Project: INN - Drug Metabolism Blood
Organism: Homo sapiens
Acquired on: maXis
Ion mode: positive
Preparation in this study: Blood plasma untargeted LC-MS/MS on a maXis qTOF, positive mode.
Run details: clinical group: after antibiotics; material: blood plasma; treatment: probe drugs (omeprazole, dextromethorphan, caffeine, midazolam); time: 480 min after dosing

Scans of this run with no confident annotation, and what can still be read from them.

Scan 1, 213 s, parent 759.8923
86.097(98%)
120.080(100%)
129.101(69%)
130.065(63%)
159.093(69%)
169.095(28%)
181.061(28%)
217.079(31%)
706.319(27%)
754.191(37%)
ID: By mass alone: 86.097 C5H12N+.

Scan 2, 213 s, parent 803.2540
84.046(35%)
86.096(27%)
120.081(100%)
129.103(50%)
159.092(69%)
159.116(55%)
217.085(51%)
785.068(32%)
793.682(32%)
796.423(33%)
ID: By mass alone: 86.096 C5H12N+, 84.046 C4H6NO+.

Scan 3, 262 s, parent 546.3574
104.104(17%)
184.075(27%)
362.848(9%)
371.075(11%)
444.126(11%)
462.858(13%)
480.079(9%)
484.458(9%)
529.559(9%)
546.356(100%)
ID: Ion formula C28H53NO7P+; adduct and structure open. This scan alone may not settle the call.

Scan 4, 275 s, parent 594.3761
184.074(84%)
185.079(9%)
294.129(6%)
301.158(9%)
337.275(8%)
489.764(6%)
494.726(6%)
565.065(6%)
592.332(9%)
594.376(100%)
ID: Formula candidates: C29H57NO9P+ (score 0.14, explains 48%).

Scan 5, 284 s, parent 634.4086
141.024(7%)
170.960(8%)
184.074(100%)
184.194(6%)
186.084(8%)
267.224(8%)
320.220(7%) "C19H30NO3+"
565.043(10%)
595.266(7%)
634.418(30%)
ID: Best ion formula, uncertain: C32H61NO9P+. (p = 0.75)

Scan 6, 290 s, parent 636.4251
104.106(7%) "C5H14NO+"
174.983(7%)
184.076(87%) "C12H10NO+"
280.338(6%)
353.170(7%) "C15H30O7P+"
373.184(6%)
453.261(6%) "C21H42O8P+"
514.286(6%)
591.162(7%)
636.423(100%) "C32H63NO9P+ (precursor)"
ID: Best ion formula, uncertain: C32H63NO9P+. (p = 0.59)

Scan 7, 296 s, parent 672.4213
184.072(18%)
346.789(18%)
363.942(9%)
467.370(15%)
489.354(62%)
491.366(13%)
584.736(10%)
613.343(96%) "C30H55NaO9P+"
614.359(42%)
672.423(100%) "C33H64NNaO9P+ (precursor)"
ID: Likely the lipid PC 25:1;O (C33H64NO9P, [M+Na]+). (p = 0.83)

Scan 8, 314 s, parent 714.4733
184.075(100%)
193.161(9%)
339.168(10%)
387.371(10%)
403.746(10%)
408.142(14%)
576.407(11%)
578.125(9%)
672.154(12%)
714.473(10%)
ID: Formula candidates: C45H64NO6+ (score 0.12, explains 52%).

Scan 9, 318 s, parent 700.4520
165.112(12%) "C7H17O4+"
184.072(23%)
297.139(11%)
517.387(47%)
518.392(15%)
641.375(100%) "C32H59NaO9P+"
641.446(12%)
642.372(15%) "C31H58NNaO9P+"
683.616(14%)
700.448(58%) "C35H68NNaO9P+ (precursor)"
ID: Likely the lipid PS O-29:1 (C35H68NO9P, [M+Na]+). Another ion of the same compound would help confirm this. (p = 0.74)

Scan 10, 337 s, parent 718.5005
119.084(5%) "C9H11+"
184.073(100%) "C5H15NO4P+"
185.078(19%)
239.066(6%) "C8H16O6P+"
264.970(5%)
399.009(6%)
571.232(5%)
634.485(5%)
715.492(8%)
718.498(63%) "C38H73NO9P+ (precursor)"
ID: Best ion formula, uncertain: C38H73NO9P+. (p = 0.58)

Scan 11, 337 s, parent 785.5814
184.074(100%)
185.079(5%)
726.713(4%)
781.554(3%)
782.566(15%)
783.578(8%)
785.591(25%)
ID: A weak lead: PC 36:3, C44H82NO8P, [M+H]+. The selected precursor is its M+1 isotope peak. (p = 0.55)

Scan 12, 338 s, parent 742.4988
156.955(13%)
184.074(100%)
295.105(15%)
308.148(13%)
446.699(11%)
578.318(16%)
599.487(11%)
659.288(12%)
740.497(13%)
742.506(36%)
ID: Formula candidates: C40H73NO9P+ (score 0.12, explains 46%).
